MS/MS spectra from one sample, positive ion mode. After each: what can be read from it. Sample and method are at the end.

{"Title": "S1", "PrecursorCharge": "1+", "PrecursorMz": 281.1135, "peaks": [[281.114, 100, "precursor"], [263.103, 32, "C13H15N2O4+ loss of H2O"], [263.139, 31], [245.130, 19], [235.109, 9], [219.114, 8, "C12H15N2O2+ loss of CH2O3"], [245.095, 7], [264.086, 7, "C13H14NO5+ loss of NH3"], [237.124, 6, "C12H17N2O3+ loss of CO2"], [217.098, 6, "C12H13N2O2+ loss of CH2O2 + H2O"], [147.092, 5, "C9H11N2+"], [123.080, 5, "C8H11O+"], [119.086, 4, "C9H11+"], [218.082, 4, "C12H12NO3+ loss of CH5NO2"], [109.065, 4, "C7H9O+"], [134.097, 4, "C9H12N+"], [110.060, 4, "C6H8NO+"], [87.044, 3, "C4H7O2+"], [235.145, 3], [236.092, 3, "C12H14NO4+ loss of CH3NO"], [264.126, 3], [95.049, 3, "C6H7O+"]]}
-> The ion is C13H17N2O5+. A better scan would help confirm this. Confidence 0.98. Retention time: 63 s.

{"Title": "S2", "PrecursorCharge": "1+", "PrecursorMz": 250.1440, "peaks": [[250.144, 100, "precursor"], [208.955, 8], [226.922, 7], [204.102, 5, "C12H14NO2+ loss of C2H6O"], [232.098, 4], [111.044, 4, "C6H7O2+"], [214.107, 4], [140.070, 4, "C7H10NO2+"], [232.135, 4], [138.055, 4, "C7H8NO2+"], [196.097, 4, "C10H14NO3+ loss of C4H6"], [128.951, 3], [232.117, 3], [126.055, 3, "C6H8NO2+"], [190.123, 3, "C12H16NO+ loss of C2H4O2"], [98.060, 3, "C5H8NO+"], [206.117, 3, "C12H16NO2+ loss of C2H4O"], [161.082, 3], [170.082, 2, "C8H12NO3+ loss of C6H8"], [168.065, 2, "C8H10NO3+ loss of C6H10"], [128.071, 2, "C6H10NO2+"], [143.070, 2, "C7H11O3+"]]}
-> The ion is C14H20NO3+. A better scan would help confirm this. Confidence 0.98. Retention time: 52 s.

{"Title": "S3", "PrecursorCharge": "1+", "PrecursorMz": 430.1343, "peaks": [[395.096, 100], [377.085, 83], [349.093, 56, "C17H17O8+ loss of CH7NO3"], [331.081, 49, "C17H15O7+ loss of CH9NO4"], [413.108, 41, "C18H21O11+ loss of NH3"], [367.106, 37], [331.118, 32], [303.086, 31, "C16H15O6+"], [377.125, 28], [359.075, 28], [285.077, 25, "C16H13O5+"], [349.129, 24], [285.112, 21, "C17H17O4+"], [127.039, 21, "C6H7O3+"], [359.113, 21], [159.065, 20, "C7H11O4+"], [241.086, 20, "C15H13O3+"], [313.110, 20], [97.028, 19, "C5H5O2+"], [203.070, 18, "C12H11O3+"], [321.098, 18, "C16H17O7+"], [287.092, 18, "C16H15O5+"]]}
-> C18H24NO11+; most likely C18H20O11 as [M+NH4]+. No structure assigned. Confidence 0.96. Retention time: 83 s.

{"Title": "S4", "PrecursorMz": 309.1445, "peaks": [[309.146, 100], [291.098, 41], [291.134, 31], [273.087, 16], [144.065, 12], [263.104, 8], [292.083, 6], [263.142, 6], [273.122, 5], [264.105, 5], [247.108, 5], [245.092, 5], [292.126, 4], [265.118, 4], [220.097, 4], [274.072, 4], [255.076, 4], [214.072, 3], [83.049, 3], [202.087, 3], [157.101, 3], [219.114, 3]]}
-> The ion is C15H21N2O5+. A better scan would help confirm this. Retention time: 81 s.

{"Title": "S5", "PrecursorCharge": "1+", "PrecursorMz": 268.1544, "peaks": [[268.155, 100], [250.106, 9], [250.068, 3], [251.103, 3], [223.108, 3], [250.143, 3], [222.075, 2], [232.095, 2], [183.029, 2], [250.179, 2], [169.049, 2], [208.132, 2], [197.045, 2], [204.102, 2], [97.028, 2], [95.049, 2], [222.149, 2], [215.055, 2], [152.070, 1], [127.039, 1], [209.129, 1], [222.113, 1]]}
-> Best ion formula, uncertain: C14H22NO4+. Retention time: 61 s.

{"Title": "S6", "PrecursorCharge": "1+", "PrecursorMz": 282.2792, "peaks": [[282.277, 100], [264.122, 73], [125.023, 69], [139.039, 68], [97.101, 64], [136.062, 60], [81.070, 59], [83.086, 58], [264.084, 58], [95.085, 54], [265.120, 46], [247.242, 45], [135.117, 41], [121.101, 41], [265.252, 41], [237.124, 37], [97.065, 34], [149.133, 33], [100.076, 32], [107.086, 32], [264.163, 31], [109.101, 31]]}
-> The ion is C18H36NO+. Retention time: 68 s.

{"Title": "S7", "PrecursorCharge": "1+", "PrecursorMz": 297.1448, "peaks": [[297.146, 100, "precursor"], [279.098, 24], [279.134, 20, "C14H19N2O4+ loss of H2O"], [251.104, 10, "C12H15N2O4+ loss of C2H6O"], [261.125, 9, "C14H17N2O3+ loss of 2 H2O"], [261.090, 7], [280.115, 6], [280.081, 5], [235.110, 4], [207.115, 4], [234.077, 4, "C12H12NO4+ loss of C2H9NO"], [190.086, 4, "C11H12NO2+"], [251.140, 3], [233.128, 3, "C13H17N2O2+ loss of CH2O2 + H2O"], [124.076, 3, "C7H10NO+"], [122.072, 3], [225.134, 3], [262.109, 3, "C14H16NO4+ loss of H2O + NH3"], [233.091, 3], [208.097, 3, "C11H14NO3+ loss of C3H7NO2"], [119.086, 3, "C9H11+"], [234.113, 3, "C13H16NO3+ loss of CH5NO2"]]}
-> Best ion formula, uncertain: C14H21N2O5+. A better scan would help confirm this. Confidence 0.75. Retention time: 72 s.

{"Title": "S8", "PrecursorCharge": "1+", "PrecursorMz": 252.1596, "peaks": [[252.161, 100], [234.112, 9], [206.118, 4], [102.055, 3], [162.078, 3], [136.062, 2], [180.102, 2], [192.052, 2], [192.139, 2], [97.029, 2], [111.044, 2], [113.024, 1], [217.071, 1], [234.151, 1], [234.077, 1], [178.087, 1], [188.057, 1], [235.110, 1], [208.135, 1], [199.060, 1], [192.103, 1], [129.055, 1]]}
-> Best ion formula, uncertain: C14H22NO3+. A better scan would help confirm this. Retention time: 51 s.

{"Title": "S9", "PrecursorCharge": "1+", "PrecursorMz": 201.0732, "peaks": [[201.072, 100, "precursor"], [173.092, 31], [111.044, 23, "C6H7O2+ loss of CH7NaO3"], [101.060, 23, "C5H9O2+"], [129.055, 15, "C6H9O3+ loss of CH5NaO2"], [95.086, 10], [95.049, 10, "C6H7O+"], [83.049, 9, "C5H7O+"], [141.066, 7], [93.070, 6, "C7H9+"], [109.065, 6, "C7H9O+ loss of H5NaO4"], [81.070, 6, "C6H9+"], [99.044, 6, "C5H7O2+"], [88.039, 6], [142.049, 5], [97.065, 5, "C6H9O+"], [114.055, 5], [137.096, 5], [81.034, 5, "C5H5O+"], [139.076, 5], [147.066, 5, "C6H11O4+ loss of CH3NaO"], [98.060, 5]]}
-> C7H14NaO5+; most likely C7H14O5 as [M+Na]+. No structure assigned. A better scan would help confirm this. Confidence 0.73. Retention time: 56 s.

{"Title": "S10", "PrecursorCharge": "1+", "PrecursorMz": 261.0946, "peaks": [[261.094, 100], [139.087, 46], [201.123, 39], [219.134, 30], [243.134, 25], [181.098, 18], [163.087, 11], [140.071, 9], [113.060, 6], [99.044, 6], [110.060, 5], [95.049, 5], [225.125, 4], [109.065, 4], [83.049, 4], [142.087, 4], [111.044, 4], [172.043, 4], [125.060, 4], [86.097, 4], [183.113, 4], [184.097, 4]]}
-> Best ion formula, uncertain: C9H18NaO7+. Retention time: 55 s.

{"Title": "S11", "PrecursorCharge": "1+", "PrecursorMz": 324.1652, "peaks": [[292.140, 100, "C12H22NO7+ loss of CH4O"], [130.086, 71, "C6H12NO2+"], [307.128, 41], [87.044, 38, "C4H7O2+"], [306.102, 33], [146.081, 31, "C6H12NO3+"], [274.129, 30, "C12H20NO6+ loss of CH6O2"], [84.045, 24, "C4H6NO+"], [98.060, 24, "C5H8NO+"], [99.044, 22, "C5H7O2+"], [306.140, 22], [85.029, 21, "C4H5O2+"], [127.039, 20, "C6H7O3+"], [116.071, 20, "C5H10NO2+"], [128.071, 20, "C6H10NO2+"], [279.134, 19], [111.044, 18, "C6H7O2+"], [138.055, 18, "C7H8NO2+"], [95.049, 18, "C6H7O+"], [113.059, 17, "C6H9O2+"], [307.093, 17], [97.028, 16, "C5H5O2+"]]}
-> Best ion formula, uncertain: C13H26NO8+. Confidence 0.69. Retention time: 57 s.

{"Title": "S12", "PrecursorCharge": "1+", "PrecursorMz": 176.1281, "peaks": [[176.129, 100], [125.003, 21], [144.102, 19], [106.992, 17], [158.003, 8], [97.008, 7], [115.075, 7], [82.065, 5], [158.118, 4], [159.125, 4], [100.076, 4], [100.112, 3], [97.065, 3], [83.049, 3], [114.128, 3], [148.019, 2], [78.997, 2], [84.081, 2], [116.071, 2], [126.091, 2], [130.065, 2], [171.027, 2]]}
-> The ion is C8H18NO3+. A better scan would help confirm this. Retention time: 66 s.

{"Title": "S13", "PrecursorCharge": "1+", "PrecursorMz": 278.1388, "peaks": [[278.140, 100, "precursor"], [260.133, 3], [158.081, 3, "C7H12NO3+"], [138.055, 2, "C7H8NO2+"], [156.066, 2, "C7H10NO3+"], [169.086, 2, "C9H13O3+"], [261.125, 2], [232.133, 2, "C14H18NO2+ loss of CH2O2"], [218.119, 2], [95.049, 2, "C6H7O+"], [246.134, 2], [126.055, 2, "C6H8NO2+"], [98.060, 2, "C5H8NO+"], [124.039, 2, "C6H6NO2+"], [174.077, 1, "C7H12NO4+"], [111.044, 1, "C6H7O2+"], [232.098, 1], [142.050, 1, "C6H8NO3+"], [225.076, 1], [83.049, 1, "C5H7O+"], [243.086, 1], [234.150, 1]]}
-> The ion is C15H20NO4+. Confidence 1.00. Retention time: 60 s.

{"Title": "S14", "PrecursorMz": 254.1388, "peaks": [[254.140, 100, "precursor"], [223.108, 10], [236.090, 8], [169.050, 7, "C8H9O4+ loss of C5H11N"], [127.039, 5, "C6H7O3+"], [141.055, 4, "C7H9O3+"], [208.132, 4], [236.126, 4], [87.044, 4, "C4H7O2+"], [201.075, 4], [153.054, 3, "C8H9O3+"], [208.095, 3], [195.113, 3], [194.116, 3], [109.028, 2, "C6H5O2+"], [149.060, 2, "C9H9O2+"], [187.060, 2], [218.080, 2], [236.055, 2], [236.163, 2], [85.029, 2, "C4H5O2+"], [190.085, 2, "C11H12NO2+ loss of C2H8O2"]]}
-> The ion is C13H20NO4+. This ion alone may not settle the call. Confidence 0.98. Retention time: 59 s.

{"Title": "S15", "PrecursorCharge": "1+", "PrecursorMz": 369.1289, "peaks": [[369.129, 100, "precursor"], [351.119, 89, "C16H19N2O7+ loss of H2O"], [333.107, 41, "C16H17N2O6+ loss of 2 H2O"], [352.103, 37, "C16H18NO8+ loss of NH3"], [305.112, 31], [334.094, 24], [323.125, 23, "C15H19N2O6+ loss of CH2O2"], [351.157, 19], [307.129, 17, "C15H19N2O5+ loss of CH2O3"], [306.099, 16], [291.098, 16, "C14H15N2O5+ loss of C2H6O3"], [287.099, 15], [309.108, 14, "C14H17N2O6+ loss of C2H4O2"], [262.107, 13, "C14H16NO4+"], [111.044, 13, "C6H7O2+"], [288.088, 12], [352.145, 12], [324.110, 11], [244.097, 11, "C14H14NO3+"], [241.087, 11, "C15H13O3+"], [261.124, 10, "C14H17N2O3+"], [147.081, 10, "C10H11O+"]]}
-> C16H21N2O8+; most likely C16H20N2O8 as [M+H]+. No structure assigned. A better scan would help confirm this. Confidence 0.78. Retention time: 70 s.

{"Title": "S16", "PrecursorCharge": "1+", "PrecursorMz": 264.1595, "peaks": [[264.161, 100, "precursor"], [144.066, 10, "C6H10NO3+"], [246.113, 6], [101.060, 2, "C5H9O2+"], [218.116, 2], [246.152, 2], [111.044, 2, "C6H7O2+"], [190.071, 1], [110.060, 1, "C6H8NO+"], [204.104, 1], [214.108, 1], [129.055, 1, "C6H9O3+"], [232.118, 1], [98.060, 1, "C5H8NO+"], [83.050, 1, "C5H7O+"], [128.071, 1, "C6H10NO2+"], [84.045, 1, "C4H6NO+"], [247.112, 1], [170.082, 1, "C8H12NO3+ loss of C7H10"], [229.071, 1], [218.082, 1], [236.093, 1]]}
-> Best ion formula, uncertain: C15H22NO3+. Confidence 0.76. Retention time: 73 s.

{"Title": "S17", "PrecursorCharge": "1+", "PrecursorMz": 353.1345, "peaks": [[353.135, 100, "precursor"], [335.124, 45, "C16H19N2O6+ loss of H2O"], [335.087, 20], [336.116, 17], [317.113, 16, "C16H17N2O5+ loss of 2 H2O"], [289.118, 11, "C15H17N2O4+ loss of CH2O2 + H2O"], [307.124, 10], [307.092, 10, "C14H15N2O6+ loss of C2H6O"], [318.099, 9], [335.160, 9], [246.113, 8, "C14H16NO3+"], [263.103, 7, "C13H15N2O4+ loss of C3H6O3"], [291.134, 7, "C15H19N2O4+ loss of CH2O3"], [247.107, 6, "C13H15N2O3+"], [275.102, 6, "C14H15N2O4+ loss of C2H6O3"], [293.113, 6, "C14H17N2O5+ loss of C2H4O2"], [317.076, 6], [289.080, 6], [274.106, 6], [138.055, 5, "C7H8NO2+"], [85.028, 5, "C4H5O2+"], [152.070, 5, "C8H10NO2+"]]}
-> Best ion formula, uncertain: C16H21N2O7+. Confidence 0.85. Retention time: 65 s.

{"Title": "S18", "PrecursorCharge": "1+", "PrecursorMz": 292.1546, "peaks": [[292.156, 100, "precursor"], [229.119, 3], [211.108, 3], [274.108, 2], [274.146, 2], [130.086, 2, "C6H12NO2+"], [112.076, 2, "C6H10NO+"], [246.113, 2, "C14H16NO3+ loss of C2H6O"], [152.071, 2, "C8H10NO2+"], [275.139, 2], [95.049, 2, "C6H7O+"], [239.092, 1], [126.055, 1, "C6H8NO2+"], [111.044, 1, "C6H7O2+"], [232.133, 1, "C14H18NO2+ loss of C2H4O2"], [228.101, 1, "C14H14NO2+ loss of C2H8O2"], [275.104, 1], [160.060, 1, "C6H10NO4+"], [274.180, 1], [96.044, 1, "C5H6NO+"], [137.060, 1, "C8H9O2+"], [192.137, 1]]}
-> Best ion formula, uncertain: C16H22NO4+. Confidence 0.58. Retention time: 52 s.

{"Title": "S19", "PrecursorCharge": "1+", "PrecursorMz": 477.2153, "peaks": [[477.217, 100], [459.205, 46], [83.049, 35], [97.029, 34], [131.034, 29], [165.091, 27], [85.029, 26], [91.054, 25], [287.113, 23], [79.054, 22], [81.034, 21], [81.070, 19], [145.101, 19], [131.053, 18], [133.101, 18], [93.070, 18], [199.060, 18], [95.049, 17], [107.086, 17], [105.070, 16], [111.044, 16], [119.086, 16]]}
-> Mass differences fit H2O to 459.205. Low-mass fragments fit 165.091 C10H13O2+, 145.101 C11H13+, 133.101 C10H13+, 131.034 C5H7O4+, 119.086 C9H11+, 111.044 C6H7O2+, 107.086 C8H11+, 105.070 C8H9+, 97.029 C5H5O2+, 95.049 C6H7O+, 93.070 C7H9+, 91.054 C7H7+, 85.029 C4H5O2+, 83.049 C5H7O+, 81.070 C6H9+, 81.034 C5H5O+, 79.054 C6H7+. Formula candidates: C22H37O9S+ (100% of fragment height). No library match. Retention time: 57 s.

{"Title": "S20", "PrecursorCharge": "1+", "PrecursorMz": 280.1544, "peaks": [[280.156, 100, "precursor"], [262.105, 8], [248.092, 4], [234.112, 3, "C13H16NO3+ loss of C2H6O"], [262.147, 3], [263.103, 3], [216.103, 3, "C13H14NO2+ loss of C2H8O2"], [220.096, 3], [101.060, 2, "C5H9O2+"], [234.150, 2, "C14H20NO2+ loss of CH2O2"], [244.097, 2], [83.049, 2, "C5H7O+"], [235.109, 2], [262.071, 2], [150.091, 2, "C9H12NO+"], [245.098, 2], [99.044, 2, "C5H7O2+"], [220.133, 2, "C13H18NO2+ loss of C2H4O2"], [111.044, 2, "C6H7O2+"], [110.060, 2, "C6H8NO+"], [98.060, 1, "C5H8NO+"], [216.139, 1, "C14H18NO+ loss of CH2O2 + H2O"]]}
-> Best ion formula, uncertain: C15H22NO4+. Confidence 0.90. Retention time: 68 s.

{"Title": "S21", "PrecursorMz": 322.1652, "peaks": [[322.166, 100, "precursor"], [176.092, 7, "C7H14NO4+"], [304.126, 7], [305.115, 7], [304.158, 4], [135.044, 4, "C8H7O2+"], [277.118, 4], [87.044, 3, "C4H7O2+"], [97.029, 3, "C5H5O2+"], [111.044, 3, "C6H7O2+"], [139.039, 3, "C7H7O3+"], [195.066, 3, "C10H11O4+"], [83.049, 3, "C5H7O+"], [125.060, 3, "C7H9O2+"], [287.107, 3], [152.071, 2, "C8H10NO2+"], [95.049, 2, "C6H7O+"], [304.083, 2], [269.101, 2], [153.055, 2, "C8H9O3+"], [181.050, 2, "C9H9O4+"], [269.065, 2]]}
-> Best ion formula, uncertain: C17H24NO5+. A better scan would help confirm this. Confidence 0.82. Retention time: 67 s.

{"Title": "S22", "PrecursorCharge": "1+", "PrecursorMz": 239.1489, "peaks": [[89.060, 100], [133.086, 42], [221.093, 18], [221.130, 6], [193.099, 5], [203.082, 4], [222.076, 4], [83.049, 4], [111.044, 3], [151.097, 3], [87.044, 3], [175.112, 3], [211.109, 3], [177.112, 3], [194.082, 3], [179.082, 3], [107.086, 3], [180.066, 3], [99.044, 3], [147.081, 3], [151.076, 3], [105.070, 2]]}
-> Formula candidates: C10H23O6+ (56% of fragment height). Top candidate: [M+H]+ of C10H22O6. Under C10H23O6+: fragments: 133.086 C6H13O3+, 89.060 C4H9O2+. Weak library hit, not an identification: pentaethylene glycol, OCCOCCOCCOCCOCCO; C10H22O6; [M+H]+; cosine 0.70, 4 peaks. Retention time: 65 s.

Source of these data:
Source given for the study: environmental samples
MS platform: Q Exactive
Study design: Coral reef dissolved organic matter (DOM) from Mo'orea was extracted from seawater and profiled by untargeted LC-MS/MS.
Method: Q Exactive LC-MS/MS, PPL extract
Material: seawater DOM (PPL extract)
Setting: coral reef, Mo'orea
Data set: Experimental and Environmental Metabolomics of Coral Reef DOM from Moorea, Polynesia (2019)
